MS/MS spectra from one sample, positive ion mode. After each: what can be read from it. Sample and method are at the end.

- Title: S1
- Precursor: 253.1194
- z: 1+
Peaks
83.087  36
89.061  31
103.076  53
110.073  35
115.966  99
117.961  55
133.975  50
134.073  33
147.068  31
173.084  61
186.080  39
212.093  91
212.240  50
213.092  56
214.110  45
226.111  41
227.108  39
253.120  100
Probably not a sample metabolite as such: calcium adduct ion, CaC9H22N2O2Na+. Confidence 0.60. Retention 10.2 min.

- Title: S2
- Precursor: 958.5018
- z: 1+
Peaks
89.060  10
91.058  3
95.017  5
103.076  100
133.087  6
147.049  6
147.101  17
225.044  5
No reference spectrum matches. No formula scored well. By mass alone: 133.087 C6H13O3+, 89.060 C4H9O2+. Retention 10.4 min.

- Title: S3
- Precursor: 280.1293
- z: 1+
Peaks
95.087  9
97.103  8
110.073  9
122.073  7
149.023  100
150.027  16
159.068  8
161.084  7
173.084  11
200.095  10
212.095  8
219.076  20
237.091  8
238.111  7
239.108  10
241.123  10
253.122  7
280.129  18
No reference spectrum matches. Ranked ion formulas (unconfirmed): C13H18N3O4+, score 0.11. Retention 10.5 min.

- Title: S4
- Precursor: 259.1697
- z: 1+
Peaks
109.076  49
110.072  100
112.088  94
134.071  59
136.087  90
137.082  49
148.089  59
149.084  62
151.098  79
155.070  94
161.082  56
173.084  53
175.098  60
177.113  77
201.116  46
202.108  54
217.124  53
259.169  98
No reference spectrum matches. No formula scored well. Mass differences fit C3H6 to 217.124. By mass alone: 110.072 C5H8N3+, 109.076 C6H9N2+. Retention 10.5 min.

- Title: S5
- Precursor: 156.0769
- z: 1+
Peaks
83.062  3
85.077  5
87.056  9 C3H7N2O+ (loss of C3H3NO)
87.092  4
97.077  14
98.098  9
109.076  5
110.072  100 C5H8N3+ (loss of CH2O2)
111.076  6
111.093  11
112.087  8 C5H10N3+ (loss of CO2)
113.073  3
114.067  4
114.103  13
138.102  8
139.125  5
140.118  4
156.079  4
Tentatively histidine, NC(Cc1c[nH]cn1)C(=O)O (C6H9N3O2, [M+H]+). Confidence 0.54. Retention 10.5 min.
Ranked candidates for C6H9N3O2 [M+H]+: histidine, NC(Cc1c[nH]cn1)C(=O)O: 0.54 | not listed: 0.46

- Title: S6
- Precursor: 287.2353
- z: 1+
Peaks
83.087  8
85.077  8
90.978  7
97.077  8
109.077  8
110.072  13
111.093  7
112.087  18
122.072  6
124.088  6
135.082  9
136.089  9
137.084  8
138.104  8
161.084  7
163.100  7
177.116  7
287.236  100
Tentative composition C20H31O+. A better scan would help confirm this. Retention 10.6 min.

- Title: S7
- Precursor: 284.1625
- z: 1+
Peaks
95.062  41
110.073  79
122.071  62
134.073  42 C9H10O+•
135.068  38 C8H9NO+•
136.089  52 C9H12O+•
148.089  39 C10H12O+•
149.084  61 C9H11NO+•
151.100  41 C9H13NO+•
161.084  68 C10H11NO+•
163.100  40 C10H13NO+•
175.100  42 C11H13NO+•
201.116  42 C13H15NO+•
202.109  55
233.904  43
243.136  70 C14H20NaO2+ (loss of C2H3N)
261.895  48
284.162  100 precursor
Tentative composition C16H23NNaO2+. Another ion of the same compound would help confirm this. Confidence 0.77. Retention 10.6 min.

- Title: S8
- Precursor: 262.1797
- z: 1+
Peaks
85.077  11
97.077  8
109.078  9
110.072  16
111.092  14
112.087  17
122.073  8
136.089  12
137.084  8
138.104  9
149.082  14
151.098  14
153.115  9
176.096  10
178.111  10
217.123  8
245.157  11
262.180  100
Tentative composition C16H24NO2+. This spectrum alone may not be enough to confirm it. Retention 10.7 min.

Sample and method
Species: Homo sapiens
MS platform: Q Exactive
Preparation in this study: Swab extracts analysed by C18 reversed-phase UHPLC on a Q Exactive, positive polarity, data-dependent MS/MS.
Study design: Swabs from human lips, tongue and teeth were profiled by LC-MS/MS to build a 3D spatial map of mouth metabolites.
Material: mouth swab
Method: C18 RP-UHPLC, Q Exactive, positive mode
Title: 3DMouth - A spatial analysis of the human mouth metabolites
